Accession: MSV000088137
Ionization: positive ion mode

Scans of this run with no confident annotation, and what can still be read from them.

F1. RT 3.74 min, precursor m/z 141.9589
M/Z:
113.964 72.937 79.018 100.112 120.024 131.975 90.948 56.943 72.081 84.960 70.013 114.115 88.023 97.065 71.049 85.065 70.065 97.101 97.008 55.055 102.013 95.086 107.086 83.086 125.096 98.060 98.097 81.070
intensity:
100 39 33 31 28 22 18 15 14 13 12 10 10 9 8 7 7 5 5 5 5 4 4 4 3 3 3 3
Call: Reads as iron adduct ion (FeC3H4NO2+). (p = 0.97)

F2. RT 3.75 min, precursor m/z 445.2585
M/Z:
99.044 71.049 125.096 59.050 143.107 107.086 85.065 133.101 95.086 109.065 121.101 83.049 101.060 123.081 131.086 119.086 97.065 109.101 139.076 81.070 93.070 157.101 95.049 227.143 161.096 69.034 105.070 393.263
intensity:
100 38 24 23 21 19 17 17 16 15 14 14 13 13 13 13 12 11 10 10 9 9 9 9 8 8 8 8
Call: Ion formula C26H37O6+; adduct and structure open. A better scan would help confirm this. (p = 0.97).
Assigned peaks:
59.050: C3H7O+
69.034: C4H5O+
71.049: C4H7O+
81.070: C6H9+
83.049: C5H7O+
85.065: C5H9O+
93.070: C7H9+
95.049: C6H7O+
95.086: C7H11+
97.065: C6H9O+
99.044: C5H7O2+
101.060: C5H9O2+
105.070: C8H9+
107.086: C8H11+
109.065: C7H9O+
109.101: C8H13+
119.086: C9H11+
121.101: C9H13+
123.081: C8H11O+
125.096: C8H13O+
131.086: C10H11+
133.101: C10H13+
139.076: C8H11O2+
143.107: C8H15O2+
157.101: C12H13+
161.096: C11H13O+
227.143: C16H19O+

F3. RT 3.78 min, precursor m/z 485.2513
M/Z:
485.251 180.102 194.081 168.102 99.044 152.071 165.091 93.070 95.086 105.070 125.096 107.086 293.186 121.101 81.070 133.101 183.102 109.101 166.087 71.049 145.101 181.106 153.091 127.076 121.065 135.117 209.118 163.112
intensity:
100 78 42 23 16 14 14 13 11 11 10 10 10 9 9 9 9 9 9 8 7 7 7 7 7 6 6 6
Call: Ion formula C26H38NaO7+; adduct and structure open. Another ion of the same compound would help confirm this.

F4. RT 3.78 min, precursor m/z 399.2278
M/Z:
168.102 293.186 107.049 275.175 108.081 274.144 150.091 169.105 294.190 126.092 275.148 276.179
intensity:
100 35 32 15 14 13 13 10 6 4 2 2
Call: Likely formula C23H30N2O4 ([M+H]+, ion C23H31N2O4+). (p = 0.85).
Assigned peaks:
107.049: C7H7O+
108.081: C7H10N+
150.091: C9H12NO+
168.102: C9H14NO2+
274.144: C16H20NO3+
275.175: C16H23N2O2+
293.186: C16H25N2O3+

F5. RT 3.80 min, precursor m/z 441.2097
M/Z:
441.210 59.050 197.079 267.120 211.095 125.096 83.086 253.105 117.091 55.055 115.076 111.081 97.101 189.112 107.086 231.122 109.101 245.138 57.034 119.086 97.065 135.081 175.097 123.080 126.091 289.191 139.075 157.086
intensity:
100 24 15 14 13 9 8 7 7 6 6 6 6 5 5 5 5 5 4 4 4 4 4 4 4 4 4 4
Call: Tentative composition C20H34NaO9+.
Assigned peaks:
55.055: C4H7+
57.034: C3H5O+
59.050: C3H7O+
83.086: C6H11+
97.065: C6H9O+
97.101: C7H13+
107.086: C8H11+
109.101: C8H13+
111.081: C7H11O+
115.076: C6H11O2+
117.091: C6H13O2+
119.086: C9H11+
123.080: C8H11O+
125.096: C8H13O+
135.081: C9H11O+
139.075: C8H11O2+
157.086: C8H13O3+
175.097: C8H15O4+
189.112: C9H17O4+
197.079: C8H14NaO4+
211.095: C9H16NaO4+
231.122: C11H19O5+
245.138: C12H21O5+
253.105: C11H18NaO5+
267.120: C12H20NaO5+
441.210: C20H34NaO9+ precursor

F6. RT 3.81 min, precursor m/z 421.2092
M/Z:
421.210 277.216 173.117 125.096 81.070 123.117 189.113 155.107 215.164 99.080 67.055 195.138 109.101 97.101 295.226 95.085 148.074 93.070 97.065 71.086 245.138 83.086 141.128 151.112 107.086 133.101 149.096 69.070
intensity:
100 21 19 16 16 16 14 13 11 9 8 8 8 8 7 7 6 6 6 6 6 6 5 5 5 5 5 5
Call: Likely formula C23H30N2O4 ([M+Na]+, ion C23H30N2NaO4+). Another ion of the same compound would help confirm this. (p = 0.77).
Assigned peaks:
67.055: C5H7+
69.070: C5H9+
71.086: C5H11+
81.070: C6H9+
83.086: C6H11+
93.070: C7H9+
95.085: C7H11+
97.065: C6H9O+
97.101: C7H13+
99.080: C6H11O+
107.086: C8H11+
109.101: C8H13+
123.117: C9H15+
125.096: C8H13O+
133.101: C10H13+
141.128: C9H17O+
148.074: C7H11NNaO+
149.096: C10H13O+
151.112: C10H15O+
155.107: C9H15O2+
173.117: C9H17O3+
189.113: C9H17O4+
195.138: C12H19O2+
215.164: C12H23O3+
245.138: C13H20NNaO2+•
421.210: C23H30N2NaO4+ precursor

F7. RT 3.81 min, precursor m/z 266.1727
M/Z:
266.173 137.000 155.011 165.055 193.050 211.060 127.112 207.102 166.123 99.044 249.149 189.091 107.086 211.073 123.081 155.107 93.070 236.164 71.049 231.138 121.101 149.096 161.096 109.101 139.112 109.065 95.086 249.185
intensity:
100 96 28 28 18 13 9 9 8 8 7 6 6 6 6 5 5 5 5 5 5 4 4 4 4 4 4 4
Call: By mass alone: 155.107 C9H15O2+, 127.112 C8H15O+, 99.044 C5H7O2+. No confident formula. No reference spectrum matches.

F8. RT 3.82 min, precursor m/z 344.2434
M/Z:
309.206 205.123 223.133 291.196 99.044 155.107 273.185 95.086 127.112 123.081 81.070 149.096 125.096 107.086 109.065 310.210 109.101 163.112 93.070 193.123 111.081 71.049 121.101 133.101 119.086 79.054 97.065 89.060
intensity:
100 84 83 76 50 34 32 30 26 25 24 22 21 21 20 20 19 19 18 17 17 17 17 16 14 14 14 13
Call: Likely formula C18H30O5 ([M+NH4]+, ion C18H34NO5+). (p = 0.88).
Assigned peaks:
71.049: C4H7O+
79.054: C6H7+
81.070: C6H9+
93.070: C7H9+
95.086: C7H11+
97.065: C6H9O+
99.044: C5H7O2+
107.086: C8H11+
109.065: C7H9O+
109.101: C8H13+
111.081: C7H11O+
119.086: C9H11+
121.101: C9H13+
123.081: C8H11O+
125.096: C8H13O+
127.112: C8H15O+
133.101: C10H13+
149.096: C10H13O+
155.107: C9H15O2+
163.112: C11H15O+
273.185: C18H25O2+
291.196: C18H27O3+
309.206: C18H29O4+

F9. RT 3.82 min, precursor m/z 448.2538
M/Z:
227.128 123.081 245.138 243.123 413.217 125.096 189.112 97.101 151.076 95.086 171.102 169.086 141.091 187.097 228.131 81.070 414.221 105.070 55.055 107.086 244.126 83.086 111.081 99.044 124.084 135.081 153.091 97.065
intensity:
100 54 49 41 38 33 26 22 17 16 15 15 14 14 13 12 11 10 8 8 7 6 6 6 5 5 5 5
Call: Tentative composition C21H38NO9+.
Assigned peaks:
55.055: C4H7+
81.070: C6H9+
83.086: C6H11+
95.086: C7H11+
97.065: C6H9O+
97.101: C7H13+
99.044: C5H7O2+
105.070: C8H9+
107.086: C8H11+
111.081: C7H11O+
123.081: C8H11O+
125.096: C8H13O+
135.081: C9H11O+
141.091: C8H13O2+
151.076: C9H11O2+
153.091: C9H13O2+
169.086: C9H13O3+
171.102: C9H15O3+
187.097: C9H15O4+
189.112: C9H17O4+
227.128: C12H19O4+
243.123: C12H19O5+
245.138: C12H21O5+
413.217: C21H33O8+

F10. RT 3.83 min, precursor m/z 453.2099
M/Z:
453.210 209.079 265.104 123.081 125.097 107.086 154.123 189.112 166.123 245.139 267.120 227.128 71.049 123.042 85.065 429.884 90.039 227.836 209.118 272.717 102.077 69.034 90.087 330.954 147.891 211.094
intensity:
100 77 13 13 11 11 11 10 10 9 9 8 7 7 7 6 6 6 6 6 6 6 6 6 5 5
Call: Likely formula C21H34O9 ([M+Na]+, ion C21H34NaO9+). A better scan would help confirm this. (p = 0.87).
Assigned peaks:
69.034: C4H5O+
71.049: C4H7O+
85.065: C5H9O+
107.086: C8H11+
123.042: C5H8NaO2+
123.081: C8H11O+
125.097: C8H13O+
189.112: C9H17O4+
209.079: C9H14NaO4+
209.118: C12H17O3+
211.094: C9H16NaO4+
227.128: C12H19O4+
245.139: C12H21O5+
265.104: C12H18NaO5+
267.120: C12H20NaO5+
453.210: C21H34NaO9+ precursor

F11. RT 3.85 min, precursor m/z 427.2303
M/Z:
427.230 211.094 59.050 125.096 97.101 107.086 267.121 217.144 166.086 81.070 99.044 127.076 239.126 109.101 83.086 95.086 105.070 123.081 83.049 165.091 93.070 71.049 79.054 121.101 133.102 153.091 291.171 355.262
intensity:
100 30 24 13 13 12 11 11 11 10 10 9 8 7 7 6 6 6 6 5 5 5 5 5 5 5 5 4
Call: Tentative composition C20H36NaO8+.
Assigned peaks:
59.050: C3H7O+
71.049: C4H7O+
79.054: C6H7+
81.070: C6H9+
83.049: C5H7O+
83.086: C6H11+
93.070: C7H9+
95.086: C7H11+
97.101: C7H13+
99.044: C5H7O2+
105.070: C8H9+
107.086: C8H11+
109.101: C8H13+
121.101: C9H13+
123.081: C8H11O+
125.096: C8H13O+
127.076: C7H11O2+
133.102: C10H13+
153.091: C9H13O2+
165.091: C10H13O2+
211.094: C9H16NaO4+
217.144: C11H21O4+
239.126: C11H20NaO4+
267.121: C12H20NaO5+
427.230: C20H36NaO8+ precursor

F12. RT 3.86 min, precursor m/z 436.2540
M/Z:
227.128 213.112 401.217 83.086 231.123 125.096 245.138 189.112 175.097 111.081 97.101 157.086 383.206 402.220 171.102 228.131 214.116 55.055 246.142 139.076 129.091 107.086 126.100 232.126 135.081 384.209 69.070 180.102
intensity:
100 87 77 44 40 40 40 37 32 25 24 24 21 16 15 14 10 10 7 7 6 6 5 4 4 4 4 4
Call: Tentative composition C20H38NO9+.
Assigned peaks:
55.055: C4H7+
69.070: C5H9+
83.086: C6H11+
97.101: C7H13+
107.086: C8H11+
111.081: C7H11O+
125.096: C8H13O+
129.091: C7H13O2+
135.081: C9H11O+
139.076: C8H11O2+
157.086: C8H13O3+
171.102: C9H15O3+
175.097: C8H15O4+
189.112: C9H17O4+
213.112: C11H17O4+
227.128: C12H19O4+
231.123: C11H19O5+
245.138: C12H21O5+
383.206: C20H31O7+
401.217: C20H33O8+

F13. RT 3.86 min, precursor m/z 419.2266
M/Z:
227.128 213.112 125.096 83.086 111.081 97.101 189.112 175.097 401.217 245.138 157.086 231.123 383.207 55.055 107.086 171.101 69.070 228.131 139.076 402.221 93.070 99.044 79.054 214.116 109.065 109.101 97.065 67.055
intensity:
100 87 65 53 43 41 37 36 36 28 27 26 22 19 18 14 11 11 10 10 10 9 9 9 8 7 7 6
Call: Tentative composition C20H35O9+.
Assigned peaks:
55.055: C4H7+
67.055: C5H7+
69.070: C5H9+
79.054: C6H7+
83.086: C6H11+
93.070: C7H9+
97.065: C6H9O+
97.101: C7H13+
99.044: C5H7O2+
107.086: C8H11+
109.065: C7H9O+
109.101: C8H13+
111.081: C7H11O+
125.096: C8H13O+
139.076: C8H11O2+
157.086: C8H13O3+
171.101: C9H15O3+
175.097: C8H15O4+
189.112: C9H17O4+
213.112: C11H17O4+
227.128: C12H19O4+
231.123: C11H19O5+
245.138: C12H21O5+
383.207: C20H31O7+
401.217: C20H33O8+

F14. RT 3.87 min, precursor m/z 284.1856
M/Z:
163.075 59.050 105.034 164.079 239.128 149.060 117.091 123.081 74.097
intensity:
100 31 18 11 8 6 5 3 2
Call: Tentative composition C15H26NO4+. Much of the strong signal is not assigned to this ion.

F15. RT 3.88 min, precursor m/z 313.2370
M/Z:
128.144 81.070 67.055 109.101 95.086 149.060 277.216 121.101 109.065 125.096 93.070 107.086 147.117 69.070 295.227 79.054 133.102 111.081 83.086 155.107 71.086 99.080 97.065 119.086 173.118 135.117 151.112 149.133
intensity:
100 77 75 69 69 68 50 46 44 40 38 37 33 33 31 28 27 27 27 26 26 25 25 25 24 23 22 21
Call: Likely formula C18H32O4 ([M+H]+, ion C18H33O4+). (p = 0.77).
Assigned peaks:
67.055: C5H7+
69.070: C5H9+
71.086: C5H11+
79.054: C6H7+
81.070: C6H9+
83.086: C6H11+
93.070: C7H9+
95.086: C7H11+
97.065: C6H9O+
99.080: C6H11O+
107.086: C8H11+
109.065: C7H9O+
109.101: C8H13+
111.081: C7H11O+
119.086: C9H11+
121.101: C9H13+
125.096: C8H13O+
133.102: C10H13+
135.117: C10H15+
147.117: C11H15+
149.060: C9H9O2+
149.133: C11H17+
151.112: C10H15O+
155.107: C9H15O2+
173.118: C9H17O3+
277.216: C18H29O2+
295.227: C18H31O3+

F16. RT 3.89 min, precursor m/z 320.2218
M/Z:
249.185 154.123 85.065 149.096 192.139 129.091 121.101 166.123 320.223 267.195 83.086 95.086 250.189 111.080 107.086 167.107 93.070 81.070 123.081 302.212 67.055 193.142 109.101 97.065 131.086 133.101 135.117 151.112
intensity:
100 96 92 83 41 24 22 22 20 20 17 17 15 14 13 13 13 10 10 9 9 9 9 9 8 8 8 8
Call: Likely formula C19H29NO3 ([M+H]+, ion C19H30NO3+). A better scan would help confirm this. (p = 0.72).
Assigned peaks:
67.055: C5H7+
81.070: C6H9+
83.086: C6H11+
85.065: C5H9O+
93.070: C7H9+
95.086: C7H11+
97.065: C6H9O+
107.086: C8H11+
109.101: C8H13+
111.080: C7H11O+
121.101: C9H13+
123.081: C8H11O+
129.091: C7H13O2+
131.086: C10H11+
133.101: C10H13+
135.117: C10H15+
149.096: C10H13O+
151.112: C10H15O+
154.123: C9H16NO+
166.123: C10H16NO+
167.107: C10H15O2+
192.139: C12H18NO+
249.185: C16H25O2+
267.195: C16H27O3+
302.212: C19H28NO2+
320.223: C19H30NO3+ precursor

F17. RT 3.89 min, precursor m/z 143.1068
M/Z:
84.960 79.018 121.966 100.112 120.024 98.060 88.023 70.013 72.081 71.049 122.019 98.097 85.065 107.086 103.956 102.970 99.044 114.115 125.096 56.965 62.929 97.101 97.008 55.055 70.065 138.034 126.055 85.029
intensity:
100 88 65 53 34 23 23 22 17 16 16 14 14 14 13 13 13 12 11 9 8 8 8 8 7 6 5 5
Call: Tentative composition C8H15O2+. Much of the strong signal is not assigned to this ion.

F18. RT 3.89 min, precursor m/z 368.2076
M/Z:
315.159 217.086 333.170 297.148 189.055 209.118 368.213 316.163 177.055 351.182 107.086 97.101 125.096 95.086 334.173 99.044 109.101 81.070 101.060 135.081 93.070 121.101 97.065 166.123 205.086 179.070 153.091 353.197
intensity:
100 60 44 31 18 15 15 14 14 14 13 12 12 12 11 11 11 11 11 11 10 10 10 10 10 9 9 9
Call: Likely formula C19H26O6 ([M+NH4]+, ion C19H30NO6+). (p = 0.87).
Assigned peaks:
81.070: C6H9+
93.070: C7H9+
95.086: C7H11+
97.065: C6H9O+
97.101: C7H13+
99.044: C5H7O2+
101.060: C5H9O2+
107.086: C8H11+
109.101: C8H13+
121.101: C9H13+
125.096: C8H13O+
135.081: C9H11O+
153.091: C9H13O2+
166.123: C10H16NO+
177.055: C10H9O3+
179.070: C10H11O3+
189.055: C11H9O3+
205.086: C12H13O3+
209.118: C12H17O3+
297.148: C19H21O3+
315.159: C19H23O4+
333.170: C19H25O5+

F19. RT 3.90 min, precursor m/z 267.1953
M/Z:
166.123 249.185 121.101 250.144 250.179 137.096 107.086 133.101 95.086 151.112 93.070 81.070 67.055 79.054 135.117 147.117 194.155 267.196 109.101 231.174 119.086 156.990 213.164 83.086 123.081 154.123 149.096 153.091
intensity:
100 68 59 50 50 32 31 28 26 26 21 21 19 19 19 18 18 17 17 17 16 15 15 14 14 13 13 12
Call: Ion formula C16H27O3+; adduct and structure open. (p = 1.00).
Assigned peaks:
67.055: C5H7+
79.054: C6H7+
81.070: C6H9+
83.086: C6H11+
93.070: C7H9+
95.086: C7H11+
107.086: C8H11+
109.101: C8H13+
119.086: C9H11+
121.101: C9H13+
123.081: C8H11O+
133.101: C10H13+
135.117: C10H15+
137.096: C9H13O+
147.117: C11H15+
149.096: C10H13O+
151.112: C10H15O+
153.091: C9H13O2+
213.164: C16H21+
231.174: C16H23O+
249.185: C16H25O2+
267.196: C16H27O3+ precursor
